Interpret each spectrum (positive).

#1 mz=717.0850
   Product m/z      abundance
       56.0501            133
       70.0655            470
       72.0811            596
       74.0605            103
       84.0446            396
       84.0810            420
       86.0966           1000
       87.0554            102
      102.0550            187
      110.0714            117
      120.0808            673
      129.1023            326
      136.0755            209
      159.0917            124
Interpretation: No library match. No confident formula. Fragments with one fitting formula: 159.0917 C10H11N2+, 129.1023 C6H13N2O+, 120.0808 C8H10N+, 110.0714 C5H8N3+, 102.0550 C4H8NO2+, 87.0554 C3H7N2O+, 86.0966 C5H12N+, 84.0810 C5H10N+, 84.0446 C4H6NO+, 74.0605 C3H8NO+, 72.0811 C4H10N+, 70.0655 C4H8N+, 56.0501 C3H6N+. It comes off at 4.3 min.

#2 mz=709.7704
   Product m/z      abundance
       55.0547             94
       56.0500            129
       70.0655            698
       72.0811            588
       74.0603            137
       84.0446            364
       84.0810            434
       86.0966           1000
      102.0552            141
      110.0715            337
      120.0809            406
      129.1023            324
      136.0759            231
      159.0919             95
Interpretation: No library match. No confident formula. Fragments with one fitting formula: 159.0919 C10H11N2+, 136.0759 C8H10NO+, 129.1023 C6H13N2O+, 120.0809 C8H10N+, 110.0715 C5H8N3+, 102.0552 C4H8NO2+, 86.0966 C5H12N+, 84.0810 C5H10N+, 84.0446 C4H6NO+, 74.0603 C3H8NO+, 72.0811 C4H10N+, 70.0655 C4H8N+, 56.0500 C3H6N+, 55.0547 C4H7+. It comes off at 4.4 min.

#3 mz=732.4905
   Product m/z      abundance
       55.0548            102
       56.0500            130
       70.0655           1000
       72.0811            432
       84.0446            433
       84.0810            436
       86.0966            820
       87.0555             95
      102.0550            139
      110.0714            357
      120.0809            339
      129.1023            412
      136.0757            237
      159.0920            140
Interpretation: Best ion formula, uncertain: C39H66N5O8+. It comes off at 4.5 min.
Possible structures for C39H65N5O8 [M+H]+ (probability): Monomethyl auristatin F, CCC(C)C(C(CC(=O)N1CCCC1C(OC)C(C)C(=O)NC(Cc1ccccc1)C(=O)O)OC)N(C)C(=O)C(NC(=O)C(NC)C(C)C)C(C)C, p=43%; none of these, p=57%
Annotated peaks: 55.0548 = C4H7+; 56.0500 = C3H6N+; 70.0655 = C4H8N+; 72.0811 = C4H10N+; 84.0446 = C4H6NO+; 84.0810 = C5H10N+; 86.0966 = C5H12N+; 87.0555 = C3H7N2O+; 102.0550 = C4H8NO2+; 110.0714 = C5H8N3+; 120.0809 = C8H10N+; 129.1023 = C6H13N2O+; 136.0757 = C8H10NO+; 159.0920 = C10H11N2+

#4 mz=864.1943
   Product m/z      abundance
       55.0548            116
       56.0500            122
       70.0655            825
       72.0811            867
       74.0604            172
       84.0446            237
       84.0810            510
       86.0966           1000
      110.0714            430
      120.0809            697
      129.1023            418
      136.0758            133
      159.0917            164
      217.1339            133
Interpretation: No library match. No confident formula. Fragments with one fitting formula: 159.0917 C10H11N2+, 136.0758 C8H10NO+, 129.1023 C6H13N2O+, 120.0809 C8H10N+, 110.0714 C5H8N3+, 86.0966 C5H12N+, 84.0810 C5H10N+, 84.0446 C4H6NO+, 74.0604 C3H8NO+, 72.0811 C4H10N+, 70.0655 C4H8N+, 56.0500 C3H6N+, 55.0548 C4H7+. It comes off at 4.5 min.

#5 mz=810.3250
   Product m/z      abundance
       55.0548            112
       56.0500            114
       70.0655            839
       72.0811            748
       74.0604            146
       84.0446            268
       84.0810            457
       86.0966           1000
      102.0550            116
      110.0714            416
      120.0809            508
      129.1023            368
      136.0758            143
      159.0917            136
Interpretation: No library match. No confident formula. Fragments with one fitting formula: 159.0917 C10H11N2+, 136.0758 C8H10NO+, 129.1023 C6H13N2O+, 120.0809 C8H10N+, 110.0714 C5H8N3+, 102.0550 C4H8NO2+, 86.0966 C5H12N+, 84.0810 C5H10N+, 84.0446 C4H6NO+, 74.0604 C3H8NO+, 72.0811 C4H10N+, 70.0655 C4H8N+, 56.0500 C3H6N+, 55.0548 C4H7+. It comes off at 4.5 min.

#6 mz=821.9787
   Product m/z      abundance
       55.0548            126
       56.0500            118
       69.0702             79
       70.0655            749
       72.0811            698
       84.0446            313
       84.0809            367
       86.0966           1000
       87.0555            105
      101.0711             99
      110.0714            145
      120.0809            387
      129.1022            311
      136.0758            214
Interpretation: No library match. No confident formula. Fragments with one fitting formula: 136.0758 C8H10NO+, 129.1022 C6H13N2O+, 120.0809 C8H10N+, 110.0714 C5H8N3+, 101.0711 C4H9N2O+, 87.0555 C3H7N2O+, 86.0966 C5H12N+, 84.0809 C5H10N+, 84.0446 C4H6NO+, 72.0811 C4H10N+, 70.0655 C4H8N+, 69.0702 C5H9+, 56.0500 C3H6N+, 55.0548 C4H7+. It comes off at 4.7 min.

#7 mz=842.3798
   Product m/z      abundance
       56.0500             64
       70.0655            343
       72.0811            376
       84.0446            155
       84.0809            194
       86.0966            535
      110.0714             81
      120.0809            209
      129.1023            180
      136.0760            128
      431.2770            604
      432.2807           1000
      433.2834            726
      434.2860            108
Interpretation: Best ion formula, uncertain: C45H56N5O9S+. It comes off at 4.7 min.
Annotated peaks: 56.0500 = C3H6N+; 70.0655 = C4H8N+; 72.0811 = C4H10N+; 84.0446 = C4H6NO+; 84.0809 = C5H10N+; 86.0966 = C5H12N+; 110.0714 = C5H8N3+; 120.0809 = C8H10N+; 129.1023 = C6H13N2O+; 136.0760 = C8H10NO+

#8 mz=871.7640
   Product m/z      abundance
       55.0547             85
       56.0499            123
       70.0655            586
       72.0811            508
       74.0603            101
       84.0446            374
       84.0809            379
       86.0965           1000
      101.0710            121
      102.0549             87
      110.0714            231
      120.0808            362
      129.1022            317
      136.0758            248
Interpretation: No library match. No confident formula. Fragments with one fitting formula: 136.0758 C8H10NO+, 129.1022 C6H13N2O+, 120.0808 C8H10N+, 110.0714 C5H8N3+, 102.0549 C4H8NO2+, 101.0710 C4H9N2O+, 86.0965 C5H12N+, 84.0809 C5H10N+, 84.0446 C4H6NO+, 74.0603 C3H8NO+, 72.0811 C4H10N+, 70.0655 C4H8N+, 56.0499 C3H6N+, 55.0547 C4H7+. It comes off at 4.8 min.

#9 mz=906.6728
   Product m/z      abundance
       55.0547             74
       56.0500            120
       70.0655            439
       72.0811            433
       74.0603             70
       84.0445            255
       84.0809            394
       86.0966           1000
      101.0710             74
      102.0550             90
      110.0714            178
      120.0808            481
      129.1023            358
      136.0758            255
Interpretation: Best ion formula, uncertain: C45H96NO16+. This spectrum alone may not be enough to confirm it. It comes off at 5.0 min.
Annotated peaks: 55.0547 = C4H7+

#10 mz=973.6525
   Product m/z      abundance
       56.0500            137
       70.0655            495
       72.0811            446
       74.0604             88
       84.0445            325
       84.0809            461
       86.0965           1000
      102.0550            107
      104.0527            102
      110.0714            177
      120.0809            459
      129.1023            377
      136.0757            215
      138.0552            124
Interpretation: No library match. No confident formula. Fragments with one fitting formula: 138.0552 C7H8NO2+, 136.0757 C8H10NO+, 129.1023 C6H13N2O+, 120.0809 C8H10N+, 110.0714 C5H8N3+, 102.0550 C4H8NO2+, 86.0965 C5H12N+, 84.0809 C5H10N+, 84.0445 C4H6NO+, 74.0604 C3H8NO+, 72.0811 C4H10N+, 70.0655 C4H8N+, 56.0500 C3H6N+. It comes off at 5.0 min.

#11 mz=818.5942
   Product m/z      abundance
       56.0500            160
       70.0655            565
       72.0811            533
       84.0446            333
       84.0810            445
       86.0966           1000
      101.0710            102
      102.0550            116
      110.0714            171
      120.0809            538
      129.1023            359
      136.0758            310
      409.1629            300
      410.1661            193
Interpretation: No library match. No confident formula. Fragments with one fitting formula: 136.0758 C8H10NO+, 129.1023 C6H13N2O+, 120.0809 C8H10N+, 110.0714 C5H8N3+, 102.0550 C4H8NO2+, 101.0710 C4H9N2O+, 86.0966 C5H12N+, 84.0810 C5H10N+, 84.0446 C4H6NO+, 72.0811 C4H10N+, 70.0655 C4H8N+, 56.0500 C3H6N+. It comes off at 5.1 min.

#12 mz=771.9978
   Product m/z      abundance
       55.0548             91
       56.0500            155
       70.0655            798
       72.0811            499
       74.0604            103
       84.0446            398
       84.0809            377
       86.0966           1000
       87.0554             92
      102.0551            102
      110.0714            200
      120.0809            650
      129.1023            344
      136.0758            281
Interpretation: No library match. No confident formula. Fragments with one fitting formula: 136.0758 C8H10NO+, 129.1023 C6H13N2O+, 120.0809 C8H10N+, 110.0714 C5H8N3+, 102.0551 C4H8NO2+, 87.0554 C3H7N2O+, 86.0966 C5H12N+, 84.0809 C5H10N+, 84.0446 C4H6NO+, 74.0604 C3H8NO+, 72.0811 C4H10N+, 70.0655 C4H8N+, 56.0500 C3H6N+, 55.0548 C4H7+. It comes off at 5.1 min.

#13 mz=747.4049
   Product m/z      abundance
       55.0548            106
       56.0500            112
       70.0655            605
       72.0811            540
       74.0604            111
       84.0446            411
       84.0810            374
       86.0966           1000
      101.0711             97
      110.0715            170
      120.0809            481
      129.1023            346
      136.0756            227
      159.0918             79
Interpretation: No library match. No confident formula. Fragments with one fitting formula: 159.0918 C10H11N2+, 129.1023 C6H13N2O+, 120.0809 C8H10N+, 110.0715 C5H8N3+, 101.0711 C4H9N2O+, 86.0966 C5H12N+, 84.0810 C5H10N+, 84.0446 C4H6NO+, 74.0604 C3H8NO+, 72.0811 C4H10N+, 70.0655 C4H8N+, 56.0500 C3H6N+, 55.0548 C4H7+. It comes off at 5.1 min.

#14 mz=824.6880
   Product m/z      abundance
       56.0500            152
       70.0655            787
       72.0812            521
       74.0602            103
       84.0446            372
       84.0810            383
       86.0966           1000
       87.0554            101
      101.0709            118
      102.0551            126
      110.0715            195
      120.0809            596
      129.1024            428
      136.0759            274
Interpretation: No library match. No confident formula. Fragments with one fitting formula: 136.0759 C8H10NO+, 129.1024 C6H13N2O+, 120.0809 C8H10N+, 110.0715 C5H8N3+, 102.0551 C4H8NO2+, 101.0709 C4H9N2O+, 87.0554 C3H7N2O+, 86.0966 C5H12N+, 84.0810 C5H10N+, 84.0446 C4H6NO+, 74.0602 C3H8NO+, 72.0812 C4H10N+, 70.0655 C4H8N+, 56.0500 C3H6N+. It comes off at 5.2 min.

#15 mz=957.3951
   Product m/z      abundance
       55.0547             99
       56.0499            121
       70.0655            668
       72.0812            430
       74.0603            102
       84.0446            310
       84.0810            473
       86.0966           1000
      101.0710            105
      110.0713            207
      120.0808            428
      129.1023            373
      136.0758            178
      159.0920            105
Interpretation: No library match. No confident formula. Fragments with one fitting formula: 159.0920 C10H11N2+, 136.0758 C8H10NO+, 129.1023 C6H13N2O+, 120.0808 C8H10N+, 110.0713 C5H8N3+, 101.0710 C4H9N2O+, 86.0966 C5H12N+, 84.0810 C5H10N+, 84.0446 C4H6NO+, 74.0603 C3H8NO+, 72.0812 C4H10N+, 70.0655 C4H8N+, 56.0499 C3H6N+, 55.0547 C4H7+. It comes off at 5.2 min.

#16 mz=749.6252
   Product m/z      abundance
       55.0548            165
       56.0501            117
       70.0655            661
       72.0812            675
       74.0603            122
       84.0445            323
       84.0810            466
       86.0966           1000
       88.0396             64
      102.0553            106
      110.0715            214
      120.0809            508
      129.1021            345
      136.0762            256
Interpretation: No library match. Ranked ion formulas (unconfirmed): C41H85N2O9+ 0.72. Under C41H85N2O9+: peaks explained: 136.0762 C8H10NO+, 129.1021 C6H13N2O+, 120.0809 C8H10N+, 102.0553 C4H8NO2+, 88.0396 C3H6NO2+, 86.0966 C5H12N+, 84.0810 C5H10N+, 84.0445 C4H6NO+, 74.0603 C3H8NO+, 72.0812 C4H10N+, 70.0655 C4H8N+, 56.0501 C3H6N+, 55.0548 C4H7+. It comes off at 5.2 min.

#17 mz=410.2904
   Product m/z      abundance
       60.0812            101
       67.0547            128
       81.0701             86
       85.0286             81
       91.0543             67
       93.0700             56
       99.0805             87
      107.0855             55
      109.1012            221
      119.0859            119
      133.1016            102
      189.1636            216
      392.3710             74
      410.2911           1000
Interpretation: Ion C23H40NO5+, likely [M+H]+ of C23H39NO5; structure open. It comes off at 5.2 min.
Annotated peaks: 60.0812 = C3H10N+; 67.0547 = C5H7+; 81.0701 = C6H9+; 85.0286 = C4H5O2+; 91.0543 = C7H7+; 93.0700 = C7H9+; 99.0805 = C6H11O+; 107.0855 = C8H11+; 109.1012 = C8H13+; 119.0859 = C9H11+; 133.1016 = C10H13+; 189.1636 = C14H21+; 410.2911 = C23H40NO5+ precursor

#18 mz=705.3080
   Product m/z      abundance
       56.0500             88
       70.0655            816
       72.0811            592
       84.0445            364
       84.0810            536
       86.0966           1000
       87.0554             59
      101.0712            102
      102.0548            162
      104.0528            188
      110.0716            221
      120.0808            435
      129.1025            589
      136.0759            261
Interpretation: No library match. No confident formula. Fragments with one fitting formula: 136.0759 C8H10NO+, 129.1025 C6H13N2O+, 120.0808 C8H10N+, 110.0716 C5H8N3+, 102.0548 C4H8NO2+, 101.0712 C4H9N2O+, 87.0554 C3H7N2O+, 86.0966 C5H12N+, 84.0810 C5H10N+, 84.0445 C4H6NO+, 72.0811 C4H10N+, 70.0655 C4H8N+, 56.0500 C3H6N+. It comes off at 5.2 min.

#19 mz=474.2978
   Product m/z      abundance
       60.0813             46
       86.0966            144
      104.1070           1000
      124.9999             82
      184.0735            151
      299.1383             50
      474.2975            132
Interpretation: Best ion formula, uncertain: C24H45NO6P+. It comes off at 5.3 min.
Annotated peaks: 60.0813 = C3H10N+; 86.0966 = C5H12N+; 104.1070 = C5H14NO+; 124.9999 = C2H6O4P+; 184.0735 = C5H15NO4P+; 474.2975 = C24H45NO6P+ precursor

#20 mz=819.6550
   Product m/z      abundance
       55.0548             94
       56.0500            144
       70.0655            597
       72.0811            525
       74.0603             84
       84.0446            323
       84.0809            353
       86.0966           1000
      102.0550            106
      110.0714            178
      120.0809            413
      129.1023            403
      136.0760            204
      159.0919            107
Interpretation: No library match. No confident formula. Fragments with one fitting formula: 159.0919 C10H11N2+, 136.0760 C8H10NO+, 129.1023 C6H13N2O+, 120.0809 C8H10N+, 110.0714 C5H8N3+, 102.0550 C4H8NO2+, 86.0966 C5H12N+, 84.0809 C5H10N+, 84.0446 C4H6NO+, 74.0603 C3H8NO+, 72.0811 C4H10N+, 70.0655 C4H8N+, 56.0500 C3H6N+, 55.0548 C4H7+. It comes off at 5.3 min.

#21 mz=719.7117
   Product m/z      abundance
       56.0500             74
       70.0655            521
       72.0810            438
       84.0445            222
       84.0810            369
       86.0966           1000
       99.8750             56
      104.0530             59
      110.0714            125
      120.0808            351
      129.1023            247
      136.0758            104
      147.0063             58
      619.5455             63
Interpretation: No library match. No confident formula. Fragments with one fitting formula: 136.0758 C8H10NO+, 129.1023 C6H13N2O+, 120.0808 C8H10N+, 110.0714 C5H8N3+, 86.0966 C5H12N+, 84.0810 C5H10N+, 84.0445 C4H6NO+, 72.0810 C4H10N+, 70.0655 C4H8N+, 56.0500 C3H6N+. It comes off at 5.4 min.

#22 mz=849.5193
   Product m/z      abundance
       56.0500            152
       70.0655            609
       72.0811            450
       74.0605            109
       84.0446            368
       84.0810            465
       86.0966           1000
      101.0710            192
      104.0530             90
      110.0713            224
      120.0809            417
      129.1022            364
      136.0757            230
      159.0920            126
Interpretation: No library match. No confident formula. Fragments with one fitting formula: 159.0920 C10H11N2+, 129.1022 C6H13N2O+, 120.0809 C8H10N+, 110.0713 C5H8N3+, 101.0710 C4H9N2O+, 86.0966 C5H12N+, 84.0810 C5H10N+, 84.0446 C4H6NO+, 74.0605 C3H8NO+, 72.0811 C4H10N+, 70.0655 C4H8N+, 56.0500 C3H6N+. It comes off at 5.4 min.

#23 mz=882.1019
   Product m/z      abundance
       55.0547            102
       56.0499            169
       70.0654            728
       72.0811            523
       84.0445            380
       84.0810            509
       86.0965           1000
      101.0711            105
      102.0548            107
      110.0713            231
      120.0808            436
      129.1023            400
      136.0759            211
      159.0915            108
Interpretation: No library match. No confident formula. Fragments with one fitting formula: 159.0915 C10H11N2+, 136.0759 C8H10NO+, 129.1023 C6H13N2O+, 120.0808 C8H10N+, 110.0713 C5H8N3+, 102.0548 C4H8NO2+, 101.0711 C4H9N2O+, 86.0965 C5H12N+, 84.0810 C5H10N+, 84.0445 C4H6NO+, 72.0811 C4H10N+, 70.0654 C4H8N+, 56.0499 C3H6N+, 55.0547 C4H7+. It comes off at 5.6 min.

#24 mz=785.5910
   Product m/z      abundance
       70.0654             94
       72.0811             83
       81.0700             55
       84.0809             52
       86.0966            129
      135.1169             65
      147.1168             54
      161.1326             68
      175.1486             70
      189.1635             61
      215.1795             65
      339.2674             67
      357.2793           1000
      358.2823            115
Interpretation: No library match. No confident formula. Fragments with one fitting formula: 161.1326 C12H17+, 147.1168 C11H15+, 135.1169 C10H15+, 86.0966 C5H12N+, 84.0809 C5H10N+, 81.0700 C6H9+, 72.0811 C4H10N+, 70.0654 C4H8N+. It comes off at 5.7 min.

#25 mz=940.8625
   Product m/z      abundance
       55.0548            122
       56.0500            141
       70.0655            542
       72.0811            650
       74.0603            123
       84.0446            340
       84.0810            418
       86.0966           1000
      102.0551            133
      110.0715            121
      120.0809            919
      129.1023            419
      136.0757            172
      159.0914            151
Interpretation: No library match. No confident formula. Fragments with one fitting formula: 159.0914 C10H11N2+, 136.0757 C8H10NO+, 129.1023 C6H13N2O+, 120.0809 C8H10N+, 110.0715 C5H8N3+, 102.0551 C4H8NO2+, 86.0966 C5H12N+, 84.0810 C5H10N+, 84.0446 C4H6NO+, 74.0603 C3H8NO+, 72.0811 C4H10N+, 70.0655 C4H8N+, 56.0500 C3H6N+, 55.0548 C4H7+. It comes off at 5.8 min.

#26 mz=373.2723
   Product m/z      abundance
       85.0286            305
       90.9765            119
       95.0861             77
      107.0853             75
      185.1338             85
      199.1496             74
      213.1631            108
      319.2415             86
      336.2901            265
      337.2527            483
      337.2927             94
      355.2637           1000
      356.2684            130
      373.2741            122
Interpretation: Best ion formula, uncertain: C24H37O3+. Class: Steroids and steroid derivatives. It comes off at 5.8 min.
Annotated peaks: 85.0286 = C4H5O2+; 95.0861 = C7H11+; 107.0853 = C8H11+; 213.1631 = C16H21+ (loss of C8H16O3); 319.2415 = C24H31+ (loss of 3 H2O); 337.2527 = C24H33O+ (loss of 2 H2O); 355.2637 = C24H35O2+ (loss of H2O); 373.2741 = C24H37O3+ precursor

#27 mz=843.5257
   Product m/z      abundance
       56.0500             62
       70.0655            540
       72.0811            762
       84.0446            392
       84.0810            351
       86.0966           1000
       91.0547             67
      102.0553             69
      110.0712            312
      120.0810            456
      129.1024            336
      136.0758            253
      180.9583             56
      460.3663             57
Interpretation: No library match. No confident formula. Fragments with one fitting formula: 136.0758 C8H10NO+, 129.1024 C6H13N2O+, 120.0810 C8H10N+, 110.0712 C5H8N3+, 102.0553 C4H8NO2+, 91.0547 C7H7+, 86.0966 C5H12N+, 84.0810 C5H10N+, 84.0446 C4H6NO+, 72.0811 C4H10N+, 70.0655 C4H8N+, 56.0500 C3H6N+. It comes off at 5.9 min.

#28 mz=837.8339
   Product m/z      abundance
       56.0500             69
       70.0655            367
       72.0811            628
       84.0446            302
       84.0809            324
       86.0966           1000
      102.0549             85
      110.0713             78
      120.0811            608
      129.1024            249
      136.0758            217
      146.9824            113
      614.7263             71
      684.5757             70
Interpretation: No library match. No confident formula. Fragments with one fitting formula: 136.0758 C8H10NO+, 129.1024 C6H13N2O+, 120.0811 C8H10N+, 110.0713 C5H8N3+, 102.0549 C4H8NO2+, 86.0966 C5H12N+, 84.0809 C5H10N+, 84.0446 C4H6NO+, 72.0811 C4H10N+, 70.0655 C4H8N+, 56.0500 C3H6N+. It comes off at 6.1 min.

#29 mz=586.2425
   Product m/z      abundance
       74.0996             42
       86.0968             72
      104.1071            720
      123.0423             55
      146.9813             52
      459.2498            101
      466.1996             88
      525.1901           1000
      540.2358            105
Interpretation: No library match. Ranked ion formulas (unconfirmed): C26H40N3O10S+ 0.42; C32H37NNaO8+ 0.10. Losses from the precursor: CH2O2 to 540.2358. Fragments with one fitting formula: 104.1071 C5H14NO+, 86.0968 C5H12N+. It comes off at 6.4 min.
